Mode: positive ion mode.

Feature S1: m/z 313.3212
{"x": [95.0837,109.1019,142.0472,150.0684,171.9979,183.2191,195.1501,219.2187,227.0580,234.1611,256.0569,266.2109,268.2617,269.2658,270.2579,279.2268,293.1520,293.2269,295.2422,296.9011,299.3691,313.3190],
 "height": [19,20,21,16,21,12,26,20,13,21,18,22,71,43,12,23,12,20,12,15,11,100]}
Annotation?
Mass differences fit C2H7N to 268.2617. Assigned ions: 268.2617 C17H34NO+, 109.1019 C8H13+. Best ion formula, uncertain: C19H41N2O+. Some main peaks are unassigned, so the spectrum may be mixed. Observed at 5.5 min.

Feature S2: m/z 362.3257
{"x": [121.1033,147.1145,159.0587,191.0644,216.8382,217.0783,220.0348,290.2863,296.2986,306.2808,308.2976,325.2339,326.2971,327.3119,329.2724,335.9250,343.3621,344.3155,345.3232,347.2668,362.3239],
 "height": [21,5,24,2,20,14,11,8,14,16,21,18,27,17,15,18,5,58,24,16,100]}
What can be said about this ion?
Mass differences fit H2O to 344.3155. Fragment formulas: 344.3155 C20H42NO3+, 290.2863 C20H36N+. Best ion formula, uncertain: C20H44NO4+. Observed at 5.5 min.

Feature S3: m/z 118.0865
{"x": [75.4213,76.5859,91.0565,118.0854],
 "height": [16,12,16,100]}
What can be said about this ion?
Ion formula C5H12NO2+; adduct and structure open. A better scan would help confirm this. Observed at 5.5 min.

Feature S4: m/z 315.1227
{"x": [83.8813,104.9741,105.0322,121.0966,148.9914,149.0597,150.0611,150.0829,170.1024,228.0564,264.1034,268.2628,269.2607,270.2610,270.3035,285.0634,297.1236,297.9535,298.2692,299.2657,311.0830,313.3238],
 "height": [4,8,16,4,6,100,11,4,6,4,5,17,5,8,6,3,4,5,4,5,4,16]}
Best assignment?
Assigned ions: 149.0597 C9H9O2+, 105.0322 C7H5O+. Likely Diethylene glycol dibenzoate, O=C(OCCOCCOC(=O)c1ccccc1)c1ccccc1 (C18H18O5, [M+H]+). Observed at 5.5 min.
Chance of each structure for C18H18O5 [M+H]+: Diethylene glycol dibenzoate, O=C(OCCOCCOC(=O)c1ccccc1)c1ccccc1: 0.82; none of these: 0.18

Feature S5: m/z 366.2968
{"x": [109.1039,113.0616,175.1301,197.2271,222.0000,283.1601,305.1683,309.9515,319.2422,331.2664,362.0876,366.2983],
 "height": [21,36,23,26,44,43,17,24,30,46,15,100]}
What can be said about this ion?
Ion formula C20H41NNaO3+; adduct and structure open. This ion alone may not settle the call. Some main peaks are unassigned, so the spectrum may be mixed. Observed at 5.5 min.

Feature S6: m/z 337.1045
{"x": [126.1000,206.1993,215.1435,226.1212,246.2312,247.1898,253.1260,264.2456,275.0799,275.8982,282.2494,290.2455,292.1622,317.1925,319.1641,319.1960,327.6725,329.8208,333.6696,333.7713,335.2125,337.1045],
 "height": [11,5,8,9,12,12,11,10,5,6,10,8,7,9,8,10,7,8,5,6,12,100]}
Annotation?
Best ion formula, uncertain: C18H18NaO5+. This ion alone may not settle the call. Observed at 5.6 min.

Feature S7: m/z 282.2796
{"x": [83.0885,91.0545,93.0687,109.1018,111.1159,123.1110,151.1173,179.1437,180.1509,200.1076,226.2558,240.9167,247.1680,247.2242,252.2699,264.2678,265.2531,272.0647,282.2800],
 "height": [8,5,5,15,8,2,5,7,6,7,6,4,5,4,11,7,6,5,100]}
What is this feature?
Mass differences fit NH3 to 265.2531, H2O to 264.2678, CH2O to 252.2699. Fragments: 265.2531 C18H33O+, 264.2678 C18H34N+, 252.2699 C17H34N+, 111.1159 C8H15+, 109.1018 C8H13+, 91.0545 C7H7+. Ion C18H36NO+, likely [M+H]+ of C18H35NO; structure open. Observed at 5.6 min.

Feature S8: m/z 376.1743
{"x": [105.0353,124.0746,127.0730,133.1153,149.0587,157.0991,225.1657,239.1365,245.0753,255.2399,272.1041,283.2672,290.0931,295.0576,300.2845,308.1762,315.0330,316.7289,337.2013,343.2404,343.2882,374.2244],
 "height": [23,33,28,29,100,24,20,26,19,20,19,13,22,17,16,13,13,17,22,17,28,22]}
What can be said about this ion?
Peaks explained: 149.0587 C9H9O2+, 124.0746 C7H10NO+. Best ion formula, uncertain: C20H26NO6+. Some main peaks are unassigned, so the spectrum may be mixed. Observed at 5.6 min.

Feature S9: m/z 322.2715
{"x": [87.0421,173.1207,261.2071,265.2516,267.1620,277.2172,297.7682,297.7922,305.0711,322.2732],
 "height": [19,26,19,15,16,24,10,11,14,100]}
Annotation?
Ion formula C18H37NNaO2+; adduct and structure open. This ion alone may not settle the call. Observed at 5.6 min.

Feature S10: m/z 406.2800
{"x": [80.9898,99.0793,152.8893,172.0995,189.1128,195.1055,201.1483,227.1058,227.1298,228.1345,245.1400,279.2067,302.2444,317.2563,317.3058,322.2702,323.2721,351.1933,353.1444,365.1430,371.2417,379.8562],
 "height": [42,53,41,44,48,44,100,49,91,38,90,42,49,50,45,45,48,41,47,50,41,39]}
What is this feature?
Mass differences fit H2O + NH3 to 371.2417. Ion formula C20H40NO7+; adduct and structure open. A better scan would help confirm this. Some main peaks are unassigned, so the spectrum may be mixed. Observed at 5.7 min.

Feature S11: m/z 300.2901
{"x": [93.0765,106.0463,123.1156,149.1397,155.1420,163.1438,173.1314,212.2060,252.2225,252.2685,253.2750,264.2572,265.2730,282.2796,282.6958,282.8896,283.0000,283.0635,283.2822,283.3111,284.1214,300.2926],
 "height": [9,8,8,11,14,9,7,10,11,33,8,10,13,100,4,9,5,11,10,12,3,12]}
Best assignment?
Mass differences fit H2O to 282.2796. Assigned ions: 282.2796 C18H36NO+, 252.2685 C17H34N+, 155.1420 C10H19O+, 123.1156 C9H15+. Ion C18H38NO2+, likely [M+H]+ of C18H37NO2; structure open. Observed at 5.7 min.

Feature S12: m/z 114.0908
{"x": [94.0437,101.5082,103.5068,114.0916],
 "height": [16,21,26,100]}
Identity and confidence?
Ion formula C6H12NO+; adduct and structure open. A better scan would help confirm this. Observed at 5.7 min.

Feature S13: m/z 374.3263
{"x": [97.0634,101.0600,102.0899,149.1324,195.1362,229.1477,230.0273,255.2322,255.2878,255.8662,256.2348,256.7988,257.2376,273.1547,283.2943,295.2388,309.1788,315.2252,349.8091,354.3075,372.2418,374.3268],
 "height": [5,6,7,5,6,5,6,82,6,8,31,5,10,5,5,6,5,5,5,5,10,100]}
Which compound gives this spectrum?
Best ion formula, uncertain: C21H44NO4+. A better scan would help confirm this. Observed at 5.7 min.

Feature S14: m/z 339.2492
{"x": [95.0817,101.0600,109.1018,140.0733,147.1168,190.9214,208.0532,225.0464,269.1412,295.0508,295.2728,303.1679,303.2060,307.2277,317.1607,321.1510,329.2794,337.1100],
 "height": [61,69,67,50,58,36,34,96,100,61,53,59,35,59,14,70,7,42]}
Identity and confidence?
Low-mass fragments fit 147.1168 C11H15+, 109.1018 C8H13+. No confident formula. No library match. Observed at 5.8 min.

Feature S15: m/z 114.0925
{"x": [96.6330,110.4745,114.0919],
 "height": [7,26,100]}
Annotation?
Ion formula C6H12NO+; adduct and structure open. A better scan would help confirm this. Observed at 5.8 min.

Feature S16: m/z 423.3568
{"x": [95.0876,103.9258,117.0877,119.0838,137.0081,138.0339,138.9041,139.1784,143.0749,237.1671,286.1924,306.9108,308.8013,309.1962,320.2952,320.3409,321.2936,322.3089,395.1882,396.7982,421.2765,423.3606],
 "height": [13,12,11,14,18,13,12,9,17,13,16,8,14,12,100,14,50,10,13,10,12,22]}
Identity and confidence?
Ion formula C25H47N2O3+; adduct and structure open. A better scan would help confirm this. Some main peaks are unassigned, so the spectrum may be mixed. Observed at 5.8 min.

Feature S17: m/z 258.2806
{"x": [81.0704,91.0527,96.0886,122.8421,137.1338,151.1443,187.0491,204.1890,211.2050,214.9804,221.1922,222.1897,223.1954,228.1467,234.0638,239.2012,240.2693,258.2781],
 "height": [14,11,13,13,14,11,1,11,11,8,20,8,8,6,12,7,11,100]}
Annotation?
Mass differences fit H2O to 240.2693. Best ion formula, uncertain: C16H36NO+. A better scan would help confirm this. Observed at 5.8 min.

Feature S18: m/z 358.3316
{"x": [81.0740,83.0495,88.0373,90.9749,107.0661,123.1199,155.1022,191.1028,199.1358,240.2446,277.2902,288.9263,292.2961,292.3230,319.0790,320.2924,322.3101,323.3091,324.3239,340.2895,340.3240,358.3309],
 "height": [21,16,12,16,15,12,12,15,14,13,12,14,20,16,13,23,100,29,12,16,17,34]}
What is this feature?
Mass differences fit 2 H2O to 322.3101. Assigned ions: 322.3101 C21H40NO+, 83.0495 C5H7O+. Best ion formula, uncertain: C21H44NO3+. Observed at 5.8 min.

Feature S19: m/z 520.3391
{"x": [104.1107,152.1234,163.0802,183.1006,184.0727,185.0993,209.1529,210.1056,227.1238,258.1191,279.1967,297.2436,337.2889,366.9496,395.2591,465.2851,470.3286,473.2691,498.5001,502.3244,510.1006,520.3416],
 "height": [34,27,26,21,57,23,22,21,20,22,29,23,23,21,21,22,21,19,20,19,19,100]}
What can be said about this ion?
Mass differences fit H2O to 502.3244. Peaks explained: 502.3244 C26H49NO6P+, 297.2436 C18H33O3+, 279.1967 C17H27O3+, 209.1529 C13H21O2+, 184.0727 C5H15NO4P+, 183.1006 C10H15O3+. Best ion formula, uncertain: C26H51NO7P+. Observed at 5.8 min.

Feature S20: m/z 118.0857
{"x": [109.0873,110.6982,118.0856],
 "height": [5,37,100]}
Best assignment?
Best ion formula, uncertain: C5H12NO2+. A better scan would help confirm this. Observed at 5.9 min.

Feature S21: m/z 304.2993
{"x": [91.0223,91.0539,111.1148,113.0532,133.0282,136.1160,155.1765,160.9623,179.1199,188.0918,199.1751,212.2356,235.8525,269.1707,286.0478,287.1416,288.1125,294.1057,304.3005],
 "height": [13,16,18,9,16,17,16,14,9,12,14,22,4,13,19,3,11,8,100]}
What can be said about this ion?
Best ion formula, uncertain: C21H38N+. Observed at 5.9 min.

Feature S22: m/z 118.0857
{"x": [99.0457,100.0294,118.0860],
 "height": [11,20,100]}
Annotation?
Ion formula C5H12NO2+; adduct and structure open. Observed at 5.9 min.

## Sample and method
Source: Homo sapiens
Mass spectrometer: maXis
Treatment: common beauty products applied
Material: skin swab, Foot
Method: C18 positive ESI, maXis Q-TOF
Clinical group: healthy
Time: week 5.5
Title: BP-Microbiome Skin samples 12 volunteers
